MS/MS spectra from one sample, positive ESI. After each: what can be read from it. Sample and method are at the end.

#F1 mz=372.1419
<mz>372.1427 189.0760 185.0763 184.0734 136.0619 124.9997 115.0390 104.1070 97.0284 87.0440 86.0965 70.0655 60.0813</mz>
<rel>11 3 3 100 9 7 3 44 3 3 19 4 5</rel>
C13H27NO9P+; most likely C13H26NO9P as [M+H]+. No structure assigned. Estimated probability 0.97. Retention time: 21 s.
Peaks: 60.0813 C3H10N+ | 86.0965 C5H12N+ | 104.1070 C5H14NO+ | 124.9997 C2H6O4P+ | 184.0734 C5H15NO4P+ (loss of C8H12O5) | 372.1427 C13H27NO9P+ precursor

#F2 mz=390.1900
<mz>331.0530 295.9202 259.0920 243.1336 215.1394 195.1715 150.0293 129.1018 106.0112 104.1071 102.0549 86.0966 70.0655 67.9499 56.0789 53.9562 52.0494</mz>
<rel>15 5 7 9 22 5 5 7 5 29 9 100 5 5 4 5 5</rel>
By mass alone: 104.1071 C5H14NO+, 102.0549 C4H8NO2+, 86.0966 C5H12N+, 70.0655 C4H8N+. Commonly read as 104.1071 (choline), 86.0966 (leucine or isoleucine immonium), though other structures fit. Retention time: 29 s.

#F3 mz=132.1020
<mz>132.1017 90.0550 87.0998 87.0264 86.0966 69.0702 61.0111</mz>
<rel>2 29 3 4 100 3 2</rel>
[M+H]+ of C6H13NO2; a weak lead is Leucine, CC(C)CC(N)C(=O)O or something close to it. Likely class: Carboxylic acids and derivatives. Estimated probability 0.55. Retention time: 22 s.
Possible structures for C6H13NO2 [M+H]+ (probability): 0.55 Leucine, CC(C)CC(N)C(=O)O | 0.06 Isoleucine, CCC(C)C(N)C(=O)O | 0.39 something else
Peaks: 86.0966 C5H12N+ (loss of CH2O2) | 90.0550 C3H8NO2+ (loss of C3H6) | 132.1017 C6H14NO2+ precursor

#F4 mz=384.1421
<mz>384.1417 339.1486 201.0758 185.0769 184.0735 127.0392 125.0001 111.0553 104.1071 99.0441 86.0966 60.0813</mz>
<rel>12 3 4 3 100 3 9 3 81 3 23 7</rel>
A weak lead: LPC 6:2;O2, C14H26NO9P, [M+H]+. Estimated probability 0.69. Retention time: 23 s.
Peaks: 60.0813 C3H10N+ | 86.0966 C5H12N+ | 104.1071 C5H14NO+ | 125.0001 C2H6O4P+ | 184.0735 C5H15NO4P+ | 384.1417 C14H27NO9P+ precursor

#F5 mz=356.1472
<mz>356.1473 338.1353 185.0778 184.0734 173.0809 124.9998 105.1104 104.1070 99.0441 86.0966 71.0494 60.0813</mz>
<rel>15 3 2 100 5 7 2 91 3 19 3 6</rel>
A weak lead: LPC 5:1;O, C13H26NO8P, [M+H]+. Estimated probability 0.90. Retention time: 22 s.
Peaks: 60.0813 C3H10N+ | 86.0966 C5H12N+ | 104.1070 C5H14NO+ | 124.9998 C2H6O4P+ | 173.0809 C8H13O4+ (loss of C5H14NO4P) | 184.0734 C5H15NO4P+ (loss of C8H12O4) | 356.1473 C13H27NO8P+ precursor

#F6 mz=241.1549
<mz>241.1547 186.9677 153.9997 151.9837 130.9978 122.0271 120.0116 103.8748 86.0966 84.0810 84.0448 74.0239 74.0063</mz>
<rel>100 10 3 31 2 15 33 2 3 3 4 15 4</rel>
Ion formula probably C12H21N2O3+. This scan alone may not settle the call. Retention time: 26 s.

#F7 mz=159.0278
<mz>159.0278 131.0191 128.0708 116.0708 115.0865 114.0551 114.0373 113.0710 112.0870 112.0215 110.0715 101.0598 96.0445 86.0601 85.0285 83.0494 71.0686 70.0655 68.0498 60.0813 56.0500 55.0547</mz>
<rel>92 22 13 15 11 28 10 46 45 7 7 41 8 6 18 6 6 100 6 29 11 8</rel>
Reads as inorganic or metal-containing ion. This scan alone may not settle the call. Estimated probability 0.78. Retention time: 20 s.

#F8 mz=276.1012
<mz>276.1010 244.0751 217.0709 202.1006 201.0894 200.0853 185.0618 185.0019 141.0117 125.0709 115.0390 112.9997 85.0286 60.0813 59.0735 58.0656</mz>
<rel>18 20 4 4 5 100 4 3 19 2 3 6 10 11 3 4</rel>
Neutral losses: CH4O to 244.0751. Tentative formulas, best first: C10H18N3O4S+ 0.56. The first would be C10H17N3O4S as [M+H]+. Assuming C10H18N3O4S+: fragment formulas: 244.0751 C9H14N3O3S+, 200.0853 C8H14N3OS+, 141.0117 C5H5N2OS+, 85.0286 C4H5O2+, 60.0813 C3H10N+, 58.0656 C3H8N+. Retention time: 20 s.

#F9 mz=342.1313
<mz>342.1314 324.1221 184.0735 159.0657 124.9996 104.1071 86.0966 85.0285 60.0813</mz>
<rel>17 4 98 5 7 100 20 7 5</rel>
C12H25NO8P+; most likely C12H24NO8P as [M+H]+. No structure assigned. Estimated probability 0.84. Retention time: 21 s.
Possible structures (probability): 0.48 CC(=O)OCC(COP(=O)([O-])OCC[N+](C)(C)C)OC(C)=O as [M+H]+ | 0.06 CC(=O)OC(C)C(=O)OCCOP(=O)(O)OCC[N+](C)(C)C as [M+H]+ | 0.46 something else
Peaks: 60.0813 C3H10N+ | 85.0285 C4H5O2+ | 86.0966 C5H12N+ | 104.1071 C5H14NO+ | 124.9996 C2H6O4P+ | 159.0657 C7H11O4+ (loss of C5H14NO4P) | 184.0735 C5H15NO4P+ (loss of C7H10O4) | 342.1314 C12H25NO8P+ precursor

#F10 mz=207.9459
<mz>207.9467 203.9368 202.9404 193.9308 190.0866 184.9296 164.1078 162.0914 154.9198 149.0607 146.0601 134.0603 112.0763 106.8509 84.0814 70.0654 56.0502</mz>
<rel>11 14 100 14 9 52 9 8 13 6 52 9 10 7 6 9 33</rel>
Reads as inorganic or metal-containing ion. Estimated probability 0.80. Retention time: 27 s.

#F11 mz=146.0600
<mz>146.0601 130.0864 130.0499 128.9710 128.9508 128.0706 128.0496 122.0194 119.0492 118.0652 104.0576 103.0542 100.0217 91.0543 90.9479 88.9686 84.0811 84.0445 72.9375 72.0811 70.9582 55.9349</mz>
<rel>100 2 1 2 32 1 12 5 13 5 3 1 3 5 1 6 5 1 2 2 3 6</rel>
Composition C9H8NO+; not identified further. Retention time: 29 s.

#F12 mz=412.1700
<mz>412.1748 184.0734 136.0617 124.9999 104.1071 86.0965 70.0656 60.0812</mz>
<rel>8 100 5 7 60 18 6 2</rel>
By mass alone: 136.0617 C5H6N5+, 104.1071 C5H14NO+, 86.0965 C5H12N+, 70.0656 C4H8N+. Commonly read as 104.1071 (choline), though other structures fit. Retention time: 26 s.

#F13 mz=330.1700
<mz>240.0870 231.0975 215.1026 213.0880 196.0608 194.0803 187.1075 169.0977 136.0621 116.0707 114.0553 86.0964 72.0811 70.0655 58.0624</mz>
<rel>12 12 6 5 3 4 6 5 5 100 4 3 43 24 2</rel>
Ion formula probably C19H24NO4+. This spectrum alone may not be enough to confirm it. Estimated probability 0.75. Retention time: 27 s.
Peaks: 70.0655 C4H8N+ | 72.0811 C4H10N+ | 114.0553 C5H8NO2+ | 116.0707 C5H10NO2+

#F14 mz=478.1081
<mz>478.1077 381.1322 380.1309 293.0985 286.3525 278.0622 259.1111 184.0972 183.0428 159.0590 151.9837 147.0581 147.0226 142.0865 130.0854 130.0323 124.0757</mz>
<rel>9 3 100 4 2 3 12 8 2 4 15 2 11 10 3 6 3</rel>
Neutral losses: H3PO4 to 380.1309. By mass alone: 142.0865 C7H12NO2+. Retention time: 22 s.

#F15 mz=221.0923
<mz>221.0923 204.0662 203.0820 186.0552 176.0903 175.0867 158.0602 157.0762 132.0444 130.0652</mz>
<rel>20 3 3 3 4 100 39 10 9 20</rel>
[M+H]+ of C11H12N2O3; best candidate, uncertain: Oxindolylalanine, NC(CC1C(=O)Nc2ccccc21)C(=O)O. Estimated probability 0.64. Retention time: 24 s.
Possible structures for C11H12N2O3 [M+H]+ (probability): 0.64 Oxindolylalanine, NC(CC1C(=O)Nc2ccccc21)C(=O)O | 0.04 O=C(O)C1CC2c3ccccc3NOC2N1 | 0.04 2-(3-amino-2-oxo-3,4-dihydro-1H-quinolin-4-yl)acetic acid, NC1C(=O)Nc2ccccc2C1CC(=O)O | 0.03 O=C(O)C1CC2(O)c3ccccc3NC2N1 | 0.25 something else
Peaks: 130.0652 C9H8N+ (loss of C2H5NO3) | 132.0444 C8H6NO+ (loss of C3H7NO2) | 157.0762 C10H9N2+ (loss of CH2O2 + H2O) | 158.0602 C10H8NO+ (loss of CH5NO2) | 175.0867 C10H11N2O+ (loss of CH2O2) | 221.0923 C11H13N2O3+ precursor

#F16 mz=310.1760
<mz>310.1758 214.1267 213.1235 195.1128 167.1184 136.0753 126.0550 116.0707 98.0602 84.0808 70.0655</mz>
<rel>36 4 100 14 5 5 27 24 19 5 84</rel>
[M+H]+ of C15H23N3O4; probably Pro-Pro-Pro, O=C(O)C1CCCN1C(=O)C1CCCN1C(=O)C1CCCN1 or a near isomer. Likely class: Polypeptides. Estimated probability 0.79. Retention time: 23 s.
Possible structures for C15H23N3O4 [M+H]+ (probability): 0.79 Pro-Pro-Pro, O=C(O)C1CCCN1C(=O)C1CCCN1C(=O)C1CCCN1 | 0.21 something else
Peaks: 70.0655 C4H8N+ | 84.0808 C5H10N+ | 98.0602 C5H8NO+ | 116.0707 C5H10NO2+ (loss of C10H14N2O2) | 126.0550 C6H8NO2+ (loss of C9H16N2O2) | 136.0753 C8H10NO+ (loss of C7H14N2O3) | 167.1184 C9H15N2O+ (loss of C6H9NO3) | 195.1128 C10H15N2O2+ (loss of C5H9NO2) | 213.1235 C10H17N2O3+ (loss of C5H7NO) | 310.1758 C15H24N3O4+ precursor

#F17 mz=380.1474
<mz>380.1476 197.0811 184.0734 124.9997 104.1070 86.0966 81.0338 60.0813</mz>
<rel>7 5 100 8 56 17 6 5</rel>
By mass alone: 104.1070 C5H14NO+, 86.0966 C5H12N+, 81.0338 C5H5O+. Commonly read as 104.1070 (choline), though other structures fit. Tentative formulas, best first: C20H23NNaO5+ 0.14. Retention time: 25 s.

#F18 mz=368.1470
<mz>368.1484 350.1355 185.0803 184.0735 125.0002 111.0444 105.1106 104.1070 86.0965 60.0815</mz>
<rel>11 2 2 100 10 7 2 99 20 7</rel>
Ion formula probably C14H27NO8P+. This ion alone may not settle the call. Estimated probability 0.65. Retention time: 27 s.
Peaks: 60.0815 C3H10N+ | 86.0965 C5H12N+ | 104.1070 C5H14NO+ | 111.0444 C6H7O2+ | 125.0002 C2H6O4P+ | 184.0735 C5H15NO4P+ (loss of C9H12O4) | 368.1484 C14H27NO8P+ precursor

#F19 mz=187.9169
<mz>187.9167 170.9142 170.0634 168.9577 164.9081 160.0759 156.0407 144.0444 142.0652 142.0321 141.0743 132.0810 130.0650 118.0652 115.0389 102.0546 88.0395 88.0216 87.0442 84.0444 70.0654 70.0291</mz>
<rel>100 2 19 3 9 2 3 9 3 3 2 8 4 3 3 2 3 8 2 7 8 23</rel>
Unassigned. Retention time: 28 s.

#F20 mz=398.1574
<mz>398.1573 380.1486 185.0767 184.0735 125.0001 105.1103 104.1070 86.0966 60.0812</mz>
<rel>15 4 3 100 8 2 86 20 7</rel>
A weak lead: LPC 7:2;O2, C15H28NO9P, [M+H]+. Estimated probability 0.52. Retention time: 23 s.
Peaks: 60.0812 C3H10N+ | 86.0966 C5H12N+ | 104.1070 C5H14NO+ | 125.0001 C2H6O4P+ | 184.0735 C5H15NO4P+ | 398.1573 C15H29NO9P+ precursor

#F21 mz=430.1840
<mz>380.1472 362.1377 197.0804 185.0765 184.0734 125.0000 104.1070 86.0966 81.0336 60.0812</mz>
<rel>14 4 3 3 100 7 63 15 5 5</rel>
Ion formula probably C16H33NO10P+. This ion alone may not settle the call. Estimated probability 0.76. Retention time: 25 s.
Peaks: 60.0812 C3H10N+ | 81.0336 C5H5O+ | 86.0966 C5H12N+ | 104.1070 C5H14NO+ | 125.0000 C2H6O4P+ | 184.0734 C5H15NO4P+ | 362.1377 C15H25NO7P+ (loss of CH8O3) | 380.1472 C15H27NO8P+ (loss of CH6O2)

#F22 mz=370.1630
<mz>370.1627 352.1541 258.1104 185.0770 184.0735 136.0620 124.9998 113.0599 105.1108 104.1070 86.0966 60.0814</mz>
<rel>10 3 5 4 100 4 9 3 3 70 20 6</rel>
A weak lead: LPC 6:1;O, C14H28NO8P, [M+H]+. Estimated probability 0.86. Retention time: 25 s.
Peaks: 60.0814 C3H10N+ | 86.0966 C5H12N+ | 104.1070 C5H14NO+ | 124.9998 C2H6O4P+ | 184.0735 C5H15NO4P+ (loss of C9H14O4) | 258.1104 C8H21NO6P+ (loss of C6H8O2) | 370.1627 C14H29NO8P+ precursor

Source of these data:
Organism: Mus musculus
MS platform: Q Exactive
Study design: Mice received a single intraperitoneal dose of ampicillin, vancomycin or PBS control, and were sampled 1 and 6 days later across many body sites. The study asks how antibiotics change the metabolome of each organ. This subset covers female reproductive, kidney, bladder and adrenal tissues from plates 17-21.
Sample: extract: methanol-water (1:1); method: C18 reverse phase, positive ESI, Q Exactive; material: kidney; sex: female
Dataset: ABX 3D Mouse Plates 17-21
Tags: Antibiotics, mouse models
